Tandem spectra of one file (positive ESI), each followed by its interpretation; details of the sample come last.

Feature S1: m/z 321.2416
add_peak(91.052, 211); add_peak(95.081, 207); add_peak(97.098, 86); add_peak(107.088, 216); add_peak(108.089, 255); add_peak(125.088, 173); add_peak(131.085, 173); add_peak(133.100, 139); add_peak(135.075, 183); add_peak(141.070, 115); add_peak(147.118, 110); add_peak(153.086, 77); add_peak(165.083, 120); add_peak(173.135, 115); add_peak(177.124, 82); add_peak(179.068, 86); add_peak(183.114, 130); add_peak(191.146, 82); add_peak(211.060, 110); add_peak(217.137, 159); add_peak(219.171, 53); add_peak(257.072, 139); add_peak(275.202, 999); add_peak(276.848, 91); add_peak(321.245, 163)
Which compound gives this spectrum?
C20H33O3+; most likely C20H32O3 as [M+H]+. No structure assigned. Some main peaks are unassigned, so the spectrum may be mixed. Eluted at 433 s.

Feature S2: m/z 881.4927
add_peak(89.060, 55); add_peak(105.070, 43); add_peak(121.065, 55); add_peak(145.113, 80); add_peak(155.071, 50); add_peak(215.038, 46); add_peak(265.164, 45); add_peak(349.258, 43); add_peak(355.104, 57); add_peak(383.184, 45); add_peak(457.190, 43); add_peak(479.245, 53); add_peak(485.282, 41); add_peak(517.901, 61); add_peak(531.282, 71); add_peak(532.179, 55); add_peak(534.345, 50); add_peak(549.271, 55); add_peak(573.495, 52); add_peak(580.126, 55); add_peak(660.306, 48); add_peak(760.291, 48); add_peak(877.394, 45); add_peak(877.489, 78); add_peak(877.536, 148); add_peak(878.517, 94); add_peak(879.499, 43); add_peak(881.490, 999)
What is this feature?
Small ions: 105.070 C8H9+, 89.060 C4H9O2+. Possible markers: 89.060 (polyethylene glycol unit). No formula scored well. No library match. Eluted at 384 s.

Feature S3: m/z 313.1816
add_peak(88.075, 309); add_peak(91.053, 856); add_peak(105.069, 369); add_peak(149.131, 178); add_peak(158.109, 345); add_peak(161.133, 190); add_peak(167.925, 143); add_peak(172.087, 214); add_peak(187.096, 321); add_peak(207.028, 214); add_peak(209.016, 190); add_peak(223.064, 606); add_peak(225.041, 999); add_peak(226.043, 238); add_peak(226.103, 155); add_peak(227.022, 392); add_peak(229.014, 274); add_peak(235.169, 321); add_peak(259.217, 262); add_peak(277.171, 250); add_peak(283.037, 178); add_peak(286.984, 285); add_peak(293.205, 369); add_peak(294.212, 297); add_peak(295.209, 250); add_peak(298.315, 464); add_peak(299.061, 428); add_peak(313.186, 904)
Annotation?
Small ions: 161.133 C12H17+, 88.075 C4H10NO+. No formula scored well. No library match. Eluted at 410 s.

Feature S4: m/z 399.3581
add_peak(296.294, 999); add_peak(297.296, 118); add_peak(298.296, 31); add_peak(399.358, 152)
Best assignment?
Likely pendecamaine, CCCCCCCCCCCCCCCC(=O)NCCC[N+](C)(C)CC(=O)[O-] or a close isomer (C23H46N2O3, [M+H]+). Likely class: Carboxylic acids and derivatives. Eluted at 428 s.
Structure candidates for C23H46N2O3 [M+H]+, most likely first: 80% pendecamaine, CCCCCCCCCCCCCCCC(=O)NCCC[N+](C)(C)CC(=O)[O-] | 20% something else
Peak assignments: 296.294 C19H38NO+ | 399.358 precursor

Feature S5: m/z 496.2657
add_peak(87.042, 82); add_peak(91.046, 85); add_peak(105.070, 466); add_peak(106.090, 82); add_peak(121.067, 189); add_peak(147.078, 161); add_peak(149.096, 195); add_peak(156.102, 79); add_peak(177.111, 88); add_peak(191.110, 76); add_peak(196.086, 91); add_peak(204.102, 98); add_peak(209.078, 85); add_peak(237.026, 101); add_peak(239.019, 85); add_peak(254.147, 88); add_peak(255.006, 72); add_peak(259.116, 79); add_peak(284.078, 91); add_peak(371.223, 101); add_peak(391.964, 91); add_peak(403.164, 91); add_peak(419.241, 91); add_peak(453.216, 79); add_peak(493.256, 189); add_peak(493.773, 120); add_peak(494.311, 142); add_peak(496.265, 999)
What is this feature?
Small ions: 105.070 C8H9+, 87.042 C4H7O2+. No formula scored well. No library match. Eluted at 385 s.

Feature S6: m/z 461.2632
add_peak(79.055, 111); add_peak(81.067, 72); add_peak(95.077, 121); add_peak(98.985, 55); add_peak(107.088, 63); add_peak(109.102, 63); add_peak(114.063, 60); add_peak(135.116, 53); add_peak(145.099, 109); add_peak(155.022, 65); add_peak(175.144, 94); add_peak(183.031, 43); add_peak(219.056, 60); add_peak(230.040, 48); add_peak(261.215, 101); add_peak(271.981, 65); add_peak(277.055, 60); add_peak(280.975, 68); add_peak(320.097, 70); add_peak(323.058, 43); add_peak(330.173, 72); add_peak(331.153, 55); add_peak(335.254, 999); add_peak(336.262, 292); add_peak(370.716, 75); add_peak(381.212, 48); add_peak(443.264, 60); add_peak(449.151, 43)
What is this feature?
C23H42O7P+; most likely C23H41O7P as [M+H]+. No structure assigned. A better scan would help confirm this. Eluted at 438 s.
Structure candidates for C23H41O7P [M+H]+, most likely first: 22% CCC=CCC=CCC=CCCCCCCCC(=O)OCC(O)COP(=O)(O)OCC | 17% CCCCCC=CCC=CCC=CCCCCC(=O)OCC(O)COP(=O)(O)OCC | 61% something else
Peak assignments: 79.055 C6H7+ | 98.985 H4O4P+ | 109.102 C8H13+ | 135.116 C10H15+ | 335.254 C21H35O3+

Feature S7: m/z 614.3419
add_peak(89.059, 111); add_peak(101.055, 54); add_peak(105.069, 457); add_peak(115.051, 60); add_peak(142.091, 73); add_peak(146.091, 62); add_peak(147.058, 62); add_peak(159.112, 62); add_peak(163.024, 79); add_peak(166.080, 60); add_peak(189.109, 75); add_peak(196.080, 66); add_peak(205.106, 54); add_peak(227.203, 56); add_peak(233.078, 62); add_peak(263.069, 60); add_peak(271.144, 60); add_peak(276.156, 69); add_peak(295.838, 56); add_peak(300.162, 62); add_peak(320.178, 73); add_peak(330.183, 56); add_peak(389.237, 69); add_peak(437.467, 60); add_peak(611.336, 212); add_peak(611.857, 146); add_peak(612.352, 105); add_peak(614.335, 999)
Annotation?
Small ions: 146.091 C5H12N3O2+, 105.069 C8H9+, 89.059 C4H9O2+. Possible markers: 89.059 (polyethylene glycol unit). No formula scored well. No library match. Eluted at 467 s.

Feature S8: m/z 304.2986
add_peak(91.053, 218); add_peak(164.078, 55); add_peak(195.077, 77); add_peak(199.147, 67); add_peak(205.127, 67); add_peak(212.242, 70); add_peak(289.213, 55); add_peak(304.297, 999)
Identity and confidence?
Ion formula probably C21H38N+. Eluted at 428 s.

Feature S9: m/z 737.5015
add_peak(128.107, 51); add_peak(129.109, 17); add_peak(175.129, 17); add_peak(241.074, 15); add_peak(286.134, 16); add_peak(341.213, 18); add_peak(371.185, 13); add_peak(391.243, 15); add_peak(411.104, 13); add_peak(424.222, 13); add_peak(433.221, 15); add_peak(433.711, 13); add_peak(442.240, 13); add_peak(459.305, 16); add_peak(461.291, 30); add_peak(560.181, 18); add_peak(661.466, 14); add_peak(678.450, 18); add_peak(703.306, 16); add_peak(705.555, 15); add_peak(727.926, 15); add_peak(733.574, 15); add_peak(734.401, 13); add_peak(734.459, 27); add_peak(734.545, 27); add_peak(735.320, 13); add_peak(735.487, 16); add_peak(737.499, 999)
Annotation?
Ion formula probably C36H74NaO13+. Another ion of the same compound would help confirm this. Eluted at 404 s.

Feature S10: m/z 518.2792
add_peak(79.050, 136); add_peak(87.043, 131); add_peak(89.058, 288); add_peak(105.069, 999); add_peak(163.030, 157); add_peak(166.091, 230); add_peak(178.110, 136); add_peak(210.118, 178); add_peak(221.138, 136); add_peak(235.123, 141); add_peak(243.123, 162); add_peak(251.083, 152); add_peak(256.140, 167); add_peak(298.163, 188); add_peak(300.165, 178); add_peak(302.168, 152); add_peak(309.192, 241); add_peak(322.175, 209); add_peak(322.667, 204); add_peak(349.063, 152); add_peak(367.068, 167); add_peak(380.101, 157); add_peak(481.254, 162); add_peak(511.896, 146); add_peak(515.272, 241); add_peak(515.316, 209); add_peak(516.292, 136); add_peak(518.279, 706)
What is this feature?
Small ions: 89.058 C4H9O2+, 87.043 C4H7O2+. Possible markers: 89.058 (polyethylene glycol unit). No formula scored well. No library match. Eluted at 386 s.

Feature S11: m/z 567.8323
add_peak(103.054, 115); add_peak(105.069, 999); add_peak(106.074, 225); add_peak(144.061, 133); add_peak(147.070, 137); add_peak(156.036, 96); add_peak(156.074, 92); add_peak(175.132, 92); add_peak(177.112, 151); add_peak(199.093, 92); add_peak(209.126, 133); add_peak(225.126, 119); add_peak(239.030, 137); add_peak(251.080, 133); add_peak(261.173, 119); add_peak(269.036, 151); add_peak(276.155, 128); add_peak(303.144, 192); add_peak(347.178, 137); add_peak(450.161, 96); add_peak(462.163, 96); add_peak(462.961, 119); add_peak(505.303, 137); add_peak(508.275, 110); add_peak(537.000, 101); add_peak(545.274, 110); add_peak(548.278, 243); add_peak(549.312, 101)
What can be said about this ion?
Small ions: 105.069 C8H9+, 103.054 C8H7+. No formula scored well. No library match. Eluted at 468 s.

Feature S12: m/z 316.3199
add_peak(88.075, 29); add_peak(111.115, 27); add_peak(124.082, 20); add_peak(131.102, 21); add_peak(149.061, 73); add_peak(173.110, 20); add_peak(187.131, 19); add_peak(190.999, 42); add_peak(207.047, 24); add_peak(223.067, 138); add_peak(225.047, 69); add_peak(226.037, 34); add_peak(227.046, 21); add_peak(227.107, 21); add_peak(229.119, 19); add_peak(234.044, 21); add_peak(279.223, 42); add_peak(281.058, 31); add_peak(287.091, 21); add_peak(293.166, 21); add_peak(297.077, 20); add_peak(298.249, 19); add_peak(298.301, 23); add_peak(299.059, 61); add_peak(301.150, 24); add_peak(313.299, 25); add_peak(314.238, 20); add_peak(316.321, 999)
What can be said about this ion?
Small ions: 111.115 C8H15+, 88.075 C4H10NO+. No formula scored well. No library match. Eluted at 403 s.

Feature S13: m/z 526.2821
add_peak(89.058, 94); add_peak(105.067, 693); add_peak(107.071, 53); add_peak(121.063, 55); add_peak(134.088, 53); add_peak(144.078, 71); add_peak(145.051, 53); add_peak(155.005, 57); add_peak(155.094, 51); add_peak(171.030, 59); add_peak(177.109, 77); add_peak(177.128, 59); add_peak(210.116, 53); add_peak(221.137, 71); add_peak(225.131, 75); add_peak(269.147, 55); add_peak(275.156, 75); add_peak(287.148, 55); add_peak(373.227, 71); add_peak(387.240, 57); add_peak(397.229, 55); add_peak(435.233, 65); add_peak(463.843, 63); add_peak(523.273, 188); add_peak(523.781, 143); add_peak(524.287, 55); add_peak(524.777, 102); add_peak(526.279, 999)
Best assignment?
Small ions: 107.071 C4H11O3+, 89.058 C4H9O2+. No formula scored well. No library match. Eluted at 469 s.

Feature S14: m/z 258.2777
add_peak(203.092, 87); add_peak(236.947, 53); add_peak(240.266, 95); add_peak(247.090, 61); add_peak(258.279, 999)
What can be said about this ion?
Ion formula probably C16H36NO+. Eluted at 421 s.

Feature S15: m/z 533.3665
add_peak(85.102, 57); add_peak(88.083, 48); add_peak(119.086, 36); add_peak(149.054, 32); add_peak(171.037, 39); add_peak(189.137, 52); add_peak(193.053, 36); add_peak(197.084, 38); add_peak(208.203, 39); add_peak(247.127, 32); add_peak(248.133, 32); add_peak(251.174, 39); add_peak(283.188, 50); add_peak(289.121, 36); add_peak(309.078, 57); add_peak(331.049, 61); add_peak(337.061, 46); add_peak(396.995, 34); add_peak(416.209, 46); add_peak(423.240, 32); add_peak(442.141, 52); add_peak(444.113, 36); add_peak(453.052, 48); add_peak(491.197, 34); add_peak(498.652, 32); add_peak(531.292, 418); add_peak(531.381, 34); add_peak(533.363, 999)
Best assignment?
Small ions: 119.086 C9H11+, 85.102 C6H13+. No formula scored well. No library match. Eluted at 392 s.

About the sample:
Organism or sample type: Citrus sinensis
Acquired on: maXis 4G
Run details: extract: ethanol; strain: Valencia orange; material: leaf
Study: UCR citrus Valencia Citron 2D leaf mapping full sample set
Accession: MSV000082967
